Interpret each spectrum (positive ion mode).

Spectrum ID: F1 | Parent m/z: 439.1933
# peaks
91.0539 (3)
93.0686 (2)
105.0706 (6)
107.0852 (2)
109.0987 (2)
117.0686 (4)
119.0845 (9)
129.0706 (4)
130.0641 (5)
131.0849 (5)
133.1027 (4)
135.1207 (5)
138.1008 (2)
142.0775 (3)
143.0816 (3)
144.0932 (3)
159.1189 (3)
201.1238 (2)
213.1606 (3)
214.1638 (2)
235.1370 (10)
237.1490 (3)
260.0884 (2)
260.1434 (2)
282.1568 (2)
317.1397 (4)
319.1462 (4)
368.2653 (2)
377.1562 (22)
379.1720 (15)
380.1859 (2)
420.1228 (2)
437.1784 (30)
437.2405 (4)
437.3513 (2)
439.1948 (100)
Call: Ion formula probably C20H32NaO9+. A better scan would help confirm this. RT = 2.9 min

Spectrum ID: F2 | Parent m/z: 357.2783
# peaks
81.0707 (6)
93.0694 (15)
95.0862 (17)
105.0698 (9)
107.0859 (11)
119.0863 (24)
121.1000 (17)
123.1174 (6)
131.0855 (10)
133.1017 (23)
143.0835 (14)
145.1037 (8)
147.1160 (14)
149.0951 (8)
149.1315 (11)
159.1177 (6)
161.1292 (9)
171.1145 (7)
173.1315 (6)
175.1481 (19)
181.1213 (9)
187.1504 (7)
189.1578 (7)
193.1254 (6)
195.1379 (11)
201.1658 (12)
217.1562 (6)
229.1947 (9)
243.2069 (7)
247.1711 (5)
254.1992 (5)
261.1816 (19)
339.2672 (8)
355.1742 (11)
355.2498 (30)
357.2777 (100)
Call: The ion is C24H37O2+. RT = 3.0 min

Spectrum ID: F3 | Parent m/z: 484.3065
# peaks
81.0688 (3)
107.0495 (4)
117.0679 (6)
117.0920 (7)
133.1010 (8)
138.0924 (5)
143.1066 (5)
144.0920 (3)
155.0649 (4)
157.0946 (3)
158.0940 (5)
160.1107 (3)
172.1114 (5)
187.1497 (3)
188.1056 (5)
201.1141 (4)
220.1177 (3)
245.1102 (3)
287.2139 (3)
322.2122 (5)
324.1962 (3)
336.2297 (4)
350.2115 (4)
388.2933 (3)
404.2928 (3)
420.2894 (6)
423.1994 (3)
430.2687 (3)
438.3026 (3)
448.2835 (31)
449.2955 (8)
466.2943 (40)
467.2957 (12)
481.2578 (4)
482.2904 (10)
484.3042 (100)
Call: Precursor loses H2O to 466.2943, CH2O2 + H2O to 420.2894. By mass alone: 172.1114 C12H14N+, 143.1066 C8H15O2+, 133.1010 C10H13+. No confident formula. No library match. RT = 3.0 min

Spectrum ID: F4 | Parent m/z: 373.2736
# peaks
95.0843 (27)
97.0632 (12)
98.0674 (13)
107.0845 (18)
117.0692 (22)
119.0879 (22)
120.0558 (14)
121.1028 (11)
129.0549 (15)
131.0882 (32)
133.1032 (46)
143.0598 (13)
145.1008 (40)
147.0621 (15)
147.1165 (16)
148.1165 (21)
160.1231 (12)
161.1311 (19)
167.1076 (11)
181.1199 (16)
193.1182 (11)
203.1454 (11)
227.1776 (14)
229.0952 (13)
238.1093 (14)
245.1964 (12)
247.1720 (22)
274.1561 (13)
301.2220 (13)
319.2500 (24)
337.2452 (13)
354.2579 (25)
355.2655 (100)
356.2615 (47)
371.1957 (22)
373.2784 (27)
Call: The ion is C24H37O3+. Much of the strong signal is not assigned to this ion. RT = 3.0 min

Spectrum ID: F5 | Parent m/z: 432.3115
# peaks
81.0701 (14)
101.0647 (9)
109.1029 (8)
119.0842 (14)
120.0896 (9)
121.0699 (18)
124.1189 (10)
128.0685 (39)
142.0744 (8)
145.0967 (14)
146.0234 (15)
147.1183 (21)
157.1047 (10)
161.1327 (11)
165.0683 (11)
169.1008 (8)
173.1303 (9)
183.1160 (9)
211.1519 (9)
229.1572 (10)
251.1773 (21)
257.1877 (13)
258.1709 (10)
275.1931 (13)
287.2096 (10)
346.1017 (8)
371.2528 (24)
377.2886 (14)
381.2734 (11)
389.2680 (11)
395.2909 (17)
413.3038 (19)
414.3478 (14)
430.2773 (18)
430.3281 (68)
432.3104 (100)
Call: Ion formula probably C26H42NO4+. A better scan would help confirm this. RT = 3.0 min

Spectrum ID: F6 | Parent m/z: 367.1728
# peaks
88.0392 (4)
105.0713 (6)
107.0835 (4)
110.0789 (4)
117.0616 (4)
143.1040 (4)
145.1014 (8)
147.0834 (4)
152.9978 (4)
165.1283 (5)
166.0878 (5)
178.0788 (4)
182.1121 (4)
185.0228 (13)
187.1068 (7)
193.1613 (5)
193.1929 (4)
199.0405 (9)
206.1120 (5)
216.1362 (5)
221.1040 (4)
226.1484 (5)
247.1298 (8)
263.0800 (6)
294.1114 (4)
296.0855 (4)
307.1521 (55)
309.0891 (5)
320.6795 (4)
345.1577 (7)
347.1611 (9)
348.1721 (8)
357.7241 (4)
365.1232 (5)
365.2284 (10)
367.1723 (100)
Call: Ion formula probably C17H28NaO7+. A better scan would help confirm this. RT = 3.0 min

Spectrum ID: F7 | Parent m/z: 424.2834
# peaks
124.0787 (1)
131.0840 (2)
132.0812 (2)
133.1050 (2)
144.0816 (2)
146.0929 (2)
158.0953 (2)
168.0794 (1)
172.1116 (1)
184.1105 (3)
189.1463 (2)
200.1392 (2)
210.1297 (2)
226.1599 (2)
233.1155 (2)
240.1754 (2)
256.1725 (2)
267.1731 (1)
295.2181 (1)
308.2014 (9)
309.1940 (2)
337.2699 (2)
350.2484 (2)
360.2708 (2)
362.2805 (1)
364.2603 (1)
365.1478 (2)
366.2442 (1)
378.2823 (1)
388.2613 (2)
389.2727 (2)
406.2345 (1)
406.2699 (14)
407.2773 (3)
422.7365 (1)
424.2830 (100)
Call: Ion formula probably C27H38NO3+. A better scan would help confirm this. RT = 3.0 min

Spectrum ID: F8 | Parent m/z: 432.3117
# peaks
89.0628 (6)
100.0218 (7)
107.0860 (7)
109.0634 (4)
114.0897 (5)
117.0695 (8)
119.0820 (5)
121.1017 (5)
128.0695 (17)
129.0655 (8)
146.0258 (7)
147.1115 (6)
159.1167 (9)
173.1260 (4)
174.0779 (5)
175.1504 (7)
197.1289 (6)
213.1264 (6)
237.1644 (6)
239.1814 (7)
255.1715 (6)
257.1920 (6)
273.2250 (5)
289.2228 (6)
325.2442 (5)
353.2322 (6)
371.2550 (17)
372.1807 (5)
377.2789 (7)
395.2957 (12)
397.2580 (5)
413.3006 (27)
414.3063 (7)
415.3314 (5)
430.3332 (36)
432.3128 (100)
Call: By mass alone: 159.1167 C12H15+, 129.0655 C5H9N2O2+, 117.0695 C9H9+. No confident formula. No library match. RT = 3.0 min

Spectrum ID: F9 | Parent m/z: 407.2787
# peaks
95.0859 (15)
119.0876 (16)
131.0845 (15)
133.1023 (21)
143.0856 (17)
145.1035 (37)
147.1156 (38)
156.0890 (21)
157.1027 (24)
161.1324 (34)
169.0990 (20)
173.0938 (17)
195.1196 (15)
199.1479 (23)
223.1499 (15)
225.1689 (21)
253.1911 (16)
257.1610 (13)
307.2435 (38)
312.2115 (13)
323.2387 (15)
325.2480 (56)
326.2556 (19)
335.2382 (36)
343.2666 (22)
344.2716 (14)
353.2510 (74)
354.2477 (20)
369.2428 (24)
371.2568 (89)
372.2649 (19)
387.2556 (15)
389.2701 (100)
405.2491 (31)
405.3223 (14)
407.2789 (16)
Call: The ion is C24H39O5+. RT = 3.1 min

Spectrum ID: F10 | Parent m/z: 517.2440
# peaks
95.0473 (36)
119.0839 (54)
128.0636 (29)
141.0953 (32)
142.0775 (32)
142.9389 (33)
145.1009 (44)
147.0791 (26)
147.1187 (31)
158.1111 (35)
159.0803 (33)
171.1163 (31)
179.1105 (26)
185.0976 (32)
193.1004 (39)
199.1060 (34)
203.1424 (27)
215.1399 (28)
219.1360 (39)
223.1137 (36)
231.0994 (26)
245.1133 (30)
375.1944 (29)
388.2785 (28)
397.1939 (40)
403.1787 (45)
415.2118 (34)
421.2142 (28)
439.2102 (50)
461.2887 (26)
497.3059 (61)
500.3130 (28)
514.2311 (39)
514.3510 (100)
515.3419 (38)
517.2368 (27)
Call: By mass alone: 171.1163 C13H15+, 145.1009 C11H13+. No confident formula. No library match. RT = 3.1 min

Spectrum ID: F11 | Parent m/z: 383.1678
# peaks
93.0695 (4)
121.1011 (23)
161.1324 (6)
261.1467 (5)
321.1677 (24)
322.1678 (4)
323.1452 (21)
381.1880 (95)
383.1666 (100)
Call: Likely formula C17H28O8 ([M+Na]+, ion C17H28NaO8+). RT = 3.1 min

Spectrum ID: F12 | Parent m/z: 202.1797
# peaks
156.1779 (9)
157.1777 (14)
161.8941 (8)
174.1838 (88) <C10H24NO+ loss of CO>
175.1924 (8)
184.1697 (20) <C11H22NO+ loss of H2O>
184.9527 (6)
199.9999 (6)
202.1784 (100) <precursor>
Call: Likely formula C11H23NO2 ([M+H]+, ion C11H24NO2+). A better scan would help confirm this. Estimated probability 0.82. RT = 3.1 min

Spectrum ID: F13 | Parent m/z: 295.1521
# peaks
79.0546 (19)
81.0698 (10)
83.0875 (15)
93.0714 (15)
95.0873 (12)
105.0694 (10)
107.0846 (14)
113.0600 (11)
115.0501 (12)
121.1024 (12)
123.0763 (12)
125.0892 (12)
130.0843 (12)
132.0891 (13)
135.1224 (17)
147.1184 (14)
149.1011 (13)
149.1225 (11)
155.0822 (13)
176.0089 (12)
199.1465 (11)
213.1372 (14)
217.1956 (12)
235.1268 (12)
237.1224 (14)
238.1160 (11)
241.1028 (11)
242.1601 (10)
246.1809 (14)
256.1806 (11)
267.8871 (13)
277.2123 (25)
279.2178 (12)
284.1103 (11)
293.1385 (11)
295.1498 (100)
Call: Ion formula probably C14H24NaO5+. A better scan would help confirm this. Much of the strong signal is not assigned to this ion. RT = 3.2 min

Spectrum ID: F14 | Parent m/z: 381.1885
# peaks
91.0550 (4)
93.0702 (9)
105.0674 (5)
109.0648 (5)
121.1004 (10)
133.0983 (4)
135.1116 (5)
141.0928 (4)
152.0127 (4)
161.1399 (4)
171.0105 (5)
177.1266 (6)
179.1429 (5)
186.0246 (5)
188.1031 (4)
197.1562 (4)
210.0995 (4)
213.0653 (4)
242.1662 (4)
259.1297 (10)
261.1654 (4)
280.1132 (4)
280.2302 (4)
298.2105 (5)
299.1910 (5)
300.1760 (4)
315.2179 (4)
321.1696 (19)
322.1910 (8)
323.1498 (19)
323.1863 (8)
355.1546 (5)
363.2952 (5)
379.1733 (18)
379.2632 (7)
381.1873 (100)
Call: The ion is C18H30NaO7+. A better scan would help confirm this. RT = 3.2 min

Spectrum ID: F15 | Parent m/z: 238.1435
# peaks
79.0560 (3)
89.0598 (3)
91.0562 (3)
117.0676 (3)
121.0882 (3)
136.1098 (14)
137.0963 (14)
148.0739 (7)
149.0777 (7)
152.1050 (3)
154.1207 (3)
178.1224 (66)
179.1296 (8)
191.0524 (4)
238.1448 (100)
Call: Precursor loses C2H4O2 to 178.1224. Formula candidates: C13H20NO3+ 0.52. If right, neutral C13H19NO3, [M+H]+. Assuming C13H20NO3+: fragment formulas: 178.1224 C11H16NO+, 137.0963 C9H13O+. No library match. RT = 3.2 min

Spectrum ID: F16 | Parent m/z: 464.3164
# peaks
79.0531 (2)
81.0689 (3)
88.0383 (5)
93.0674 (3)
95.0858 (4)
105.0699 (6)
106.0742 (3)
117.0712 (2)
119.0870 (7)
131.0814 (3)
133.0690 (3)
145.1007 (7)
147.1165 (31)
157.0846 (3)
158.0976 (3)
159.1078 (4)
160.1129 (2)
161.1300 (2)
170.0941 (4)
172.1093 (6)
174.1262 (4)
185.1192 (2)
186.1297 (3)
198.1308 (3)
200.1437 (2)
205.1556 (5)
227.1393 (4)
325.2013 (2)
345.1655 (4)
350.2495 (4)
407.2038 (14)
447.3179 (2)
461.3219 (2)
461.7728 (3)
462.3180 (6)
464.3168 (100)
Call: By mass alone: 147.1165 C11H15+, 145.1007 C11H13+, 131.0814 C5H11N2O2+, 105.0699 C8H9+, 95.0858 C7H11+. No confident formula. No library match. RT = 3.2 min

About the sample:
Organism: Homo sapiens
MS platform: maXis
Extract: 90% ethanol-water
Material: feces (swab extract)
Data set: AMG Veg 500 09222016
Tags: fecal, American Gut, plant eaters
MassIVE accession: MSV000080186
